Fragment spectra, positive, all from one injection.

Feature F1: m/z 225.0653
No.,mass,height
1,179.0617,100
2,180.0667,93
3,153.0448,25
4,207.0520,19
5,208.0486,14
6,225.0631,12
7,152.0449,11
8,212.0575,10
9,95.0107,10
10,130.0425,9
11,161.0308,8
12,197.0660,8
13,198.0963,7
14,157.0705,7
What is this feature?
Tentatively phenazine-1-carboxylic acid, O=C(O)c1cccc2nc3ccccc3nc12 (C13H8N2O2, [M+H]+). Retention time: 213 s.
Candidates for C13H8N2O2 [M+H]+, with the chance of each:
  0.55 phenazine-1-carboxylic acid, O=C(O)c1cccc2nc3ccccc3nc12
  0.45 other
Assigned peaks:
  179.0617 C12H7N2+

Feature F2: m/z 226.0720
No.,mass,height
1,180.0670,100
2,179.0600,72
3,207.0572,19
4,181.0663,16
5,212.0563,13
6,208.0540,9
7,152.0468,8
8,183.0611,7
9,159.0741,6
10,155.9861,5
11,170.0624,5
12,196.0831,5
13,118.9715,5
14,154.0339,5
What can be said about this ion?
[M+H]+ of C13H8N2O2; a weak lead is phenazine-1-carboxylic acid, O=C(O)c1cccc2nc3ccccc3nc12 or something close to it. What was isolated is the M+1 isotope of that ion. Retention time: 215 s.

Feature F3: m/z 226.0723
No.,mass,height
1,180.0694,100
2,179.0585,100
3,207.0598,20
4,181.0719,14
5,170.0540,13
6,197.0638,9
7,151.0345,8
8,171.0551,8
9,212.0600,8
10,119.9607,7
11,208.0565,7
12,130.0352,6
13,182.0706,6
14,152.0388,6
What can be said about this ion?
Tentatively phenazine-1-carboxylic acid, O=C(O)c1cccc2nc3ccccc3nc12 (C13H8N2O2, [M+H]+). What was isolated is the M+1 isotope of that ion. Retention time: 217 s.

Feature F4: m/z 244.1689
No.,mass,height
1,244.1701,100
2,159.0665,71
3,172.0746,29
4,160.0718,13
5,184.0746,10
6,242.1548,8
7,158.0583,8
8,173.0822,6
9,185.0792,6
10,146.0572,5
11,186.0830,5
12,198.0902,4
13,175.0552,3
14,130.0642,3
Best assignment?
Ion formula probably C16H22NO+. A better scan would help confirm this. Retention time: 223 s.
Assigned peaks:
  244.1701 C16H22NO+ precursor
  172.0746 C11H10NO+
  158.0583 C10H8NO+
  130.0642 C9H8N+

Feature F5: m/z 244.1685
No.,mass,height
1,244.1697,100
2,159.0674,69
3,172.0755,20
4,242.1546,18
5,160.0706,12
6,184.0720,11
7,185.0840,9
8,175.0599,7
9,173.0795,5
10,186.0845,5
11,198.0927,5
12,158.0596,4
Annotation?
Likely HHQ, CCCCCCCc1cc(=O)c2ccccc2[nH]1 (C16H21NO, [M+H]+). Class: Quinolines and derivatives. Retention time: 226 s.
Candidates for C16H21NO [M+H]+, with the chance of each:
  0.85 HHQ, CCCCCCCc1cc(=O)c2ccccc2[nH]1
  0.15 other
Assigned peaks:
  244.1697 C16H22NO+ precursor
  172.0755 C11H10NO+
  158.0596 C10H8NO+

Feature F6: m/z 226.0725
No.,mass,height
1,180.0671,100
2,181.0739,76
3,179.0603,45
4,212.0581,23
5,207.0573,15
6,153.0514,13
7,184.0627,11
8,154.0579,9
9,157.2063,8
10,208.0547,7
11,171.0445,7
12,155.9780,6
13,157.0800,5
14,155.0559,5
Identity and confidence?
Tentatively phenazine-1-carboxylic acid, O=C(O)c1cccc2nc3ccccc3nc12 (C13H8N2O2, [M+H]+). What was isolated is the M+1 isotope of that ion. Retention time: 226 s.

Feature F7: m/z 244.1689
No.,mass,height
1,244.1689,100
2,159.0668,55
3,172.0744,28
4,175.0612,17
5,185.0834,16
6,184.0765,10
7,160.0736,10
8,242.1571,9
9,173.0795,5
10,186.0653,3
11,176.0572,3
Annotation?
Likely HHQ, CCCCCCCc1cc(=O)c2ccccc2[nH]1 (C16H21NO, [M+H]+). Retention time: 228 s.
Candidates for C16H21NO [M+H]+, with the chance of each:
  0.85 HHQ, CCCCCCCc1cc(=O)c2ccccc2[nH]1
  0.15 other
Assigned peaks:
  244.1689 C16H22NO+ precursor
  172.0744 C11H10NO+

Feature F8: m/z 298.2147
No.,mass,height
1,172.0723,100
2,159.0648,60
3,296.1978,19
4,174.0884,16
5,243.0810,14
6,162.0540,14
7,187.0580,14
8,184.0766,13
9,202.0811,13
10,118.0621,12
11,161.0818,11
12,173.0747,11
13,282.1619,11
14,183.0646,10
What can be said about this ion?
Composition C20H28NO+; not identified further. A better scan would help confirm this. Retention time: 228 s.

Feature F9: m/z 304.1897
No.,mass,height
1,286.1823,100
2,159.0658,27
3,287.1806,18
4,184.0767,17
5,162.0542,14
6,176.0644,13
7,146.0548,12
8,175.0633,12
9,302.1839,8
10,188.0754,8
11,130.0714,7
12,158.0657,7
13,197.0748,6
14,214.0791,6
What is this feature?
Ion formula probably C18H26NO3+. A better scan would help confirm this. Retention time: 230 s.
Assigned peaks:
  286.1823 C18H24NO2+
  162.0542 C9H8NO2+

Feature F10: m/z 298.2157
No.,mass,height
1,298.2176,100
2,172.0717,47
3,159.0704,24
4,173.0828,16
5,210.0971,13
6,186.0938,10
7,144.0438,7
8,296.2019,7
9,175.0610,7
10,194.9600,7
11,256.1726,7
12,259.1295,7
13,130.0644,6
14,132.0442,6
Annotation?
Ion C20H28NO+, likely [M+H]+ of C20H27NO; structure open. Retention time: 232 s.

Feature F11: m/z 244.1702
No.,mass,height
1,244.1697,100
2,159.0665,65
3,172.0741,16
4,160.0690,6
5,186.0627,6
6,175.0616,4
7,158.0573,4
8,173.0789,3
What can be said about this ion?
Likely HHQ, CCCCCCCc1cc(=O)c2ccccc2[nH]1 (C16H21NO, [M+H]+). Retention time: 233 s.
Candidates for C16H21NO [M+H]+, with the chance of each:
  0.84 HHQ, CCCCCCCc1cc(=O)c2ccccc2[nH]1
  0.16 other
Assigned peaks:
  244.1697 C16H22NO+ precursor
  172.0741 C11H10NO+

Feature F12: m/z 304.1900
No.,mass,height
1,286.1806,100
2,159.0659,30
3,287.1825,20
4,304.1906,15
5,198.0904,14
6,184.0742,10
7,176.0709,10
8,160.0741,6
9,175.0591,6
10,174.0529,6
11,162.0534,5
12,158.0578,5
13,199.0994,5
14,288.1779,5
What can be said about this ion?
Ion formula probably C18H26NO3+. Retention time: 234 s.
Assigned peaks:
  304.1906 C18H26NO3+ precursor
  286.1806 C18H24NO2+
  176.0709 C10H10NO2+
  174.0529 C10H8NO2+
  162.0534 C9H8NO2+
  160.0741 C10H10NO+

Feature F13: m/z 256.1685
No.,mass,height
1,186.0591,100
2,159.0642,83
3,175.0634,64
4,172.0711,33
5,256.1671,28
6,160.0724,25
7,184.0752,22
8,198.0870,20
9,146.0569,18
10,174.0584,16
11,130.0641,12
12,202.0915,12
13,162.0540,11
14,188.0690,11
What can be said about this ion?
Ion formula probably C17H22NO+. A better scan would help confirm this. Some main peaks are unassigned, so the spectrum may be mixed. Retention time: 234 s.

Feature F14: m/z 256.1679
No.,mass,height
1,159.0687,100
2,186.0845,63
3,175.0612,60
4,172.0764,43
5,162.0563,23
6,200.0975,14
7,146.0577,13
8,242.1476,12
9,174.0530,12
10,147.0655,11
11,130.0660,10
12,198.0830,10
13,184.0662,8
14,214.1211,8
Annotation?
Ion formula probably C17H22NO+. Some main peaks are unassigned, so the spectrum may be mixed. Retention time: 237 s.

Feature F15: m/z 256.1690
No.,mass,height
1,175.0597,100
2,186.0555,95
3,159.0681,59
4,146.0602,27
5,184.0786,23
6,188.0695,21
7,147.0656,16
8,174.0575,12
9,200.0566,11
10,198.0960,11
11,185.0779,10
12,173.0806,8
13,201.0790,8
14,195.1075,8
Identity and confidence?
Ion formula probably C17H22NO+. A better scan would help confirm this. Some main peaks are unassigned, so the spectrum may be mixed. Retention time: 239 s.

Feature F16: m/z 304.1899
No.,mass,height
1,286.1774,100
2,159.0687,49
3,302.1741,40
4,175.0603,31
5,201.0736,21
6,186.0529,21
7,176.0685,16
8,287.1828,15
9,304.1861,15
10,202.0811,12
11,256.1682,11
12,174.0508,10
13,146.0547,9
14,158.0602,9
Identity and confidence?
Ion formula probably C18H26NO3+. Retention time: 240 s.
Assigned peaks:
  286.1774 C18H24NO2+
  256.1682 C17H22NO+
  176.0685 C10H10NO2+
  158.0602 C10H8NO+

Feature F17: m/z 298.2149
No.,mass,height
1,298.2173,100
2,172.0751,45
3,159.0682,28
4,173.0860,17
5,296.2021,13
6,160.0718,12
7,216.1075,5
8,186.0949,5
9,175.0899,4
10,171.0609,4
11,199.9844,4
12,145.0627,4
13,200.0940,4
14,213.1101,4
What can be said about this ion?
Ion C20H28NO+, likely [M+H]+ of C20H27NO; structure open. A better scan would help confirm this. Retention time: 240 s.
Candidates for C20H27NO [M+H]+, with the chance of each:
  0.17 2-undec-3-enyl-1H-quinolin-4-one, CCCCCCCC=CCCc1cc(=O)c2ccccc2[nH]1
  0.05 2-[(Z)-undec-4-enyl]-1H-quinolin-4-one, CCCCCCC=CCCCc1cc(=O)c2ccccc2[nH]1
  0.05 3-ethyl-2-non-1-enyl-1H-quinolin-4-one, CCCCCCCC=Cc1[nH]c2ccccc2c(=O)c1CC
  0.73 other
Assigned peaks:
  298.2173 C20H28NO+ precursor
  172.0751 C11H10NO+

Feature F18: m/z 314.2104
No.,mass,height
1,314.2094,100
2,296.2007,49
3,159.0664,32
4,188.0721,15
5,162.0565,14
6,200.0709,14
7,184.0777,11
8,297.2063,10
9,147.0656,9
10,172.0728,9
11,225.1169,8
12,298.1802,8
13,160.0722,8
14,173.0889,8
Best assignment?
Ion formula probably C20H28NO2+. Retention time: 240 s.
Candidates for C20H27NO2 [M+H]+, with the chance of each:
  0.04 3-ethyl-2-[(E)-1-hydroxynon-2-enyl]-1H-quinolin-4-one, CCCCCCC=CC(O)c1[nH]c2ccccc2c(=O)c1CC
  0.03 CCCCCC(O)C=CCCCc1cc(=O)c2ccccc2[nH]1 (in silico)
  0.03 2-(10-oxoundecyl)-1H-quinolin-4-one, CC(=O)CCCCCCCCCc1cc(=O)c2ccccc2[nH]1
  0.90 other
Assigned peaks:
  314.2094 C20H28NO2+ precursor
  298.1802 C19H24NO2+
  296.2007 C20H26NO+
  200.0709 C12H10NO2+
  188.0721 C11H10NO2+
  184.0777 C12H10NO+
  162.0565 C9H8NO2+

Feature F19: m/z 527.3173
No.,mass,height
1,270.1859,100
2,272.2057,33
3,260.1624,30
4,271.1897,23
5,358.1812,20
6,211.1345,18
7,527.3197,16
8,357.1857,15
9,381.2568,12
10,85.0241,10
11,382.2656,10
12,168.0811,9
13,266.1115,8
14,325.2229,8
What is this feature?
Ion formula probably C26H48NaO9+. A better scan would help confirm this. Some main peaks are unassigned, so the spectrum may be mixed. Retention time: 241 s.

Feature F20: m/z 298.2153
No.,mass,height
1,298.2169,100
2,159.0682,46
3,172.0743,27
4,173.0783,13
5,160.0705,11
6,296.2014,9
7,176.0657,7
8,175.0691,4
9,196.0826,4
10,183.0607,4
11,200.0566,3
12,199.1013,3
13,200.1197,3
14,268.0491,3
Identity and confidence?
Ion formula probably C20H28NO+. A better scan would help confirm this. Retention time: 242 s.
Assigned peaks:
  298.2169 C20H28NO+ precursor
  172.0743 C11H10NO+

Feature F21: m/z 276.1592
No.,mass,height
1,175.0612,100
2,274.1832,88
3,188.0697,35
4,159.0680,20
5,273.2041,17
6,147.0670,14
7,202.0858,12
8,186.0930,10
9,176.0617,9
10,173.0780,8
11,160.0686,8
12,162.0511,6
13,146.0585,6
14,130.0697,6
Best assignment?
Ion C16H22NO3+, likely [M+H]+ of C16H21NO3; structure open. Retention time: 244 s.
Candidates, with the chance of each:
  0.14 2-heptyl-1,3-dihydroxyquinolin-4-one, CCCCCCCc1c(O)c(=O)c2ccccc2n1O as [M+H]+
  0.11 1-hydroxy-2-(7-hydroxyheptyl)quinolin-1-ium-4-ol, OCCCCCCCc1cc(O)c2ccccc2[n+]1O as [M+H]+
  0.11 3-hydroxy-2-(7-hydroxyheptyl)-1H-quinolin-4-one, OCCCCCCCc1nc2ccccc2c(O)c1O as [M+H]+ (in silico)
  0.64 other
Assigned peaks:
  202.0858 C12H12NO2+
  188.0697 C11H10NO2+
  186.0930 C12H12NO+
  146.0585 C9H8NO+

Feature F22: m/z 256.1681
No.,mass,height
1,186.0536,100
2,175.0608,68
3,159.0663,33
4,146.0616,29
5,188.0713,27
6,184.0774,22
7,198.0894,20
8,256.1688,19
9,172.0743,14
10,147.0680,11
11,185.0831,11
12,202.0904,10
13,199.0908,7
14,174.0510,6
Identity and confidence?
Composition C17H22NO+; not identified further. Possibly formed in the source. Some main peaks are unassigned, so the spectrum may be mixed. Retention time: 244 s.

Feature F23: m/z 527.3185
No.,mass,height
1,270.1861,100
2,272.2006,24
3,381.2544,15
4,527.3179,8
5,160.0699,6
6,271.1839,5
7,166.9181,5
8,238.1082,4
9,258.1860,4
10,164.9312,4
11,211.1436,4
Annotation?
Ion formula probably C26H48NaO9+. Some main peaks are unassigned, so the spectrum may be mixed. Retention time: 245 s.

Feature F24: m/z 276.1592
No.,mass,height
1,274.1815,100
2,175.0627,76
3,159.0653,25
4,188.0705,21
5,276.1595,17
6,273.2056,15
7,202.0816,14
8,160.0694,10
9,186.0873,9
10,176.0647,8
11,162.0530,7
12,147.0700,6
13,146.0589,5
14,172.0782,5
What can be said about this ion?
Composition C16H22NO3+; not identified further. Some main peaks are unassigned, so the spectrum may be mixed. Retention time: 246 s.

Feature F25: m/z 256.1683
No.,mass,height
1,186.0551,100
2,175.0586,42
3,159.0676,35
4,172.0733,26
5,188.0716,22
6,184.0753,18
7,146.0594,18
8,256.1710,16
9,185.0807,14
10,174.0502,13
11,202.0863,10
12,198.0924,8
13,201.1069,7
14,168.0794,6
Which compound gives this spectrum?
Ion formula probably C17H22NO+. Possibly formed in the source. Some main peaks are unassigned, so the spectrum may be mixed. Retention time: 246 s.

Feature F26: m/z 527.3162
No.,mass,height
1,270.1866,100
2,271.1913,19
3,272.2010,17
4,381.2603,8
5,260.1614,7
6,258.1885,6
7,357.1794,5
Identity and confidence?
Ion formula probably C26H48NaO9+. Some main peaks are unassigned, so the spectrum may be mixed. Retention time: 247 s.

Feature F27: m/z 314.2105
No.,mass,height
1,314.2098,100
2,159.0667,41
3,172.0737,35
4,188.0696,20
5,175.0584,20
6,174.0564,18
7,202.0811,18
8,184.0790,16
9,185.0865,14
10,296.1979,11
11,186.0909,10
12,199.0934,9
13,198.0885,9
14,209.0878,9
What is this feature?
Ion C20H28NO2+, likely [M+H]+ of C20H27NO2; structure open. Retention time: 251 s.

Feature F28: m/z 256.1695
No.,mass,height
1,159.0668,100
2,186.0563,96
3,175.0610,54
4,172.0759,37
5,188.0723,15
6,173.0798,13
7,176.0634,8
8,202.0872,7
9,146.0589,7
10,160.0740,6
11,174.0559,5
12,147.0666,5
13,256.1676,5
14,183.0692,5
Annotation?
Ion formula probably C17H22NO+. A better scan would help confirm this. Some main peaks are unassigned, so the spectrum may be mixed. Retention time: 251 s.

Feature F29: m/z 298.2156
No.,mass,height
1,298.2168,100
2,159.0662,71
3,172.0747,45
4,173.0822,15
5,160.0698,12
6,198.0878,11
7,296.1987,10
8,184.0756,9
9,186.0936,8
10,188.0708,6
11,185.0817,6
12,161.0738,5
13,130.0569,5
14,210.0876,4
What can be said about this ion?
[M+H]+ of C20H27NO; a weak lead is CCCCCCCCC=CCc1cc(=O)c2ccccc2[nH]1 or something close to it. Class: Quinolines and derivatives. Retention time: 252 s.
Candidates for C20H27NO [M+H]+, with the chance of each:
  0.50 CCCCCCCCC=CCc1cc(=O)c2ccccc2[nH]1
  0.06 2-[(E)-dec-1-enyl]-1-methylquinolin-4-one, CCCCCCCCC=Cc1cc(=O)c2ccccc2n1C
  0.04 2-octyl-1-prop-1-enylquinolin-4-one, CC=Cn1c(CCCCCCCC)cc(=O)c2ccccc21
  0.40 other
Assigned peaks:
  298.2168 C20H28NO+ precursor
  184.0756 C12H10NO+
  172.0747 C11H10NO+

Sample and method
Organism: Pseudomonas aeruginosa
Acquired on: microTOF LC
This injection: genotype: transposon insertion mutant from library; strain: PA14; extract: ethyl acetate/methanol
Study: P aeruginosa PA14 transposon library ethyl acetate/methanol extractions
